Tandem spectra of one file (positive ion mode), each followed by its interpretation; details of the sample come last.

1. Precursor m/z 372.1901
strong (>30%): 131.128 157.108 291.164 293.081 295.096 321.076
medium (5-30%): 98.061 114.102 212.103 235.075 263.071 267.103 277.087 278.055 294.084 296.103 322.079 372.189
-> Low-mass fragments fit 157.108 C6H13N4O+, 131.128 C5H15N4+. RT 3.2 min.

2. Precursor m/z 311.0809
strong (>30%): 108.044 [C6H6NO+] 156.011 [C6H6NO2S+ (loss of C6H9N3O2)] 156.077 [C6H10N3O2+ (loss of C6H5NO2S)]
medium (5-30%): 92.050 [C6H6N+] 154.060 [C6H8N3O2+ (loss of C6H7NO2S)] 155.069 157.079 173.058 218.024 245.103 [C12H13N4O2+ (loss of H2O2S)] 311.080 [C12H15N4O4S+ (precursor)]
weak (<5%): 127.049 141.053 157.048 230.080
-> Likely Sulfadimethoxine, COc1cc(NS(=O)(=O)c2ccc(N)cc2)nc(OC)n1 (C12H14N4O4S, [M+H]+). Class: Benzene and substituted derivatives. RT 4.3 min.
Ranked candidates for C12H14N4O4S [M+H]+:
- Sulfadimethoxine, COc1cc(NS(=O)(=O)c2ccc(N)cc2)nc(OC)n1 0.79
- sulphamoprine, COc1cc(OC)nc(NS(=O)(=O)c2ccc(N)cc2)n1 0.09
- Sulfadoxine, COc1ncnc(NS(=O)(=O)c2ccc(N)cc2)c1OC 0.05
- something else 0.07

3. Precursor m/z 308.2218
strong (>30%): 290.211 [C18H28NO2+ (loss of H2O)] 308.221 [C18H30NO3+ (precursor)]
medium (5-30%): 122.063 123.066 136.075 178.121 179.129 192.137 262.214 291.213
weak (<5%): 107.084 139.079 272.204
-> Ion formula C18H30NO3+; adduct and structure open. This scan alone may not settle the call. RT 4.7 min.

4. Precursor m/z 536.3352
strong (>30%): 184.074 [C5H15NO4P+]
medium (5-30%): 104.106 [C5H14NO+] 125.001 481.090 500.242 500.307 518.320 519.331
weak (<5%): 86.097 [C5H12N+] 161.133 185.074 205.162
-> Probably PC 18:1, C26H50NO8P, as [M+H]+. This scan alone may not settle the call. RT 5.8 min.

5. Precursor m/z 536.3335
strong (>30%): 184.073 [C5H15NO4P+] 518.325 [C26H49NO7P+ (loss of H2O)]
medium (5-30%): 104.107 [C5H14NO+] 125.001 [C2H6O4P+] 519.331
weak (<5%): 185.075 258.108 500.312 [C26H47NO6P+ (loss of 2 H2O)] 520.321 534.324
-> C26H51NO8P+; most likely C26H50NO8P as [M+H]+. No structure assigned. RT 5.8 min.

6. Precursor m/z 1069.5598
strong (>30%): 145.049 [C6H9O4+] 423.362 [C30H47O+] 424.364
medium (5-30%): 127.039 [C6H7O3+] 141.018 [C6H5O4+] 147.065 [C6H11O4+] 159.028 [C6H7O5+] 177.163 191.181 217.195 [C16H25+] 365.318 405.351 [C30H45+] 425.371 441.373 [C30H49O2+] 567.407 599.401 [C29H59O12+] 600.401
weak (<5%): 203.179 [C15H23+]
-> [M+H]+ of C54H84O21; probably Soyasaponin bg, CC1=C(O)C(=O)CC(OC2CC(C)(C)CC3C4=CCC5C6(C)CCC(OC7OC(C(=O)O)C(O)C(O)C7OC7OC(CO)C(O)C(O)C7OC7OC(C)C(O)C(O)C7O)C(C)(CO)C6CCC5(C)C4(C)CCC23C)O1 or a near isomer. RT 6.1 min.
Ranked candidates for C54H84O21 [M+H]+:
- Soyasaponin bg, CC1=C(O)C(=O)CC(OC2CC(C)(C)CC3C4=CCC5C6(C)CCC(OC7OC(C(=O)O)C(O)C(O)C7OC7OC(CO)C(O)C(O)C7OC7OC(C)C(O)C(O)C7O)C(C)(CO)C6CCC5(C)C4(C)CCC23C)O1 0.71
- something else 0.29

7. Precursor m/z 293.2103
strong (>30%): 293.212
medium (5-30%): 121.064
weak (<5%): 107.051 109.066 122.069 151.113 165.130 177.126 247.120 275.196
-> Ion formula C18H29O3+; adduct and structure open. This scan alone may not settle the call. RT 6.6 min.

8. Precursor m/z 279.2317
strong (>30%): 81.070 [C6H9+ (loss of C12H22O2)] 95.086 [C7H11+ (loss of C11H20O2)] 109.101 [C8H13+ (loss of C10H18O2)]
medium (5-30%): 67.055 [C5H7+] 79.055 [C6H7+] 91.056 93.070 [C7H9+ (loss of C11H22O2)] 107.085 [C8H11+ (loss of C10H20O2)] 121.101 [C9H13+ (loss of C9H18O2)] 123.117 [C9H15+ (loss of C9H16O2)] 131.085 [C10H11+ (loss of C8H20O2)] 135.081 [C9H11O+ (loss of C9H20O)] 135.117 [C10H15+ (loss of C8H16O2)] 137.131 145.102 [C11H13+ (loss of C7H18O2)] 149.133 [C11H17+ (loss of C7H14O2)] 173.132 279.233 [C18H31O2+ (precursor)]
-> Probably FA 18:3, C18H30O2, as [M+H]+. RT 7.0 min.

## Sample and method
Source given for the study: food metagenome
MS platform: maXis
Run details: material: Grain_mixtures_zoo_foods_soy_base; extract: ethanol-water (19:1); setting: solid material, frozen; method: C18 reverse phase UHPLC, ESI positive, Bruker maXis impact HD; food category: food_source_plant
Project: GFOP - Food - Beverage - Data set 1
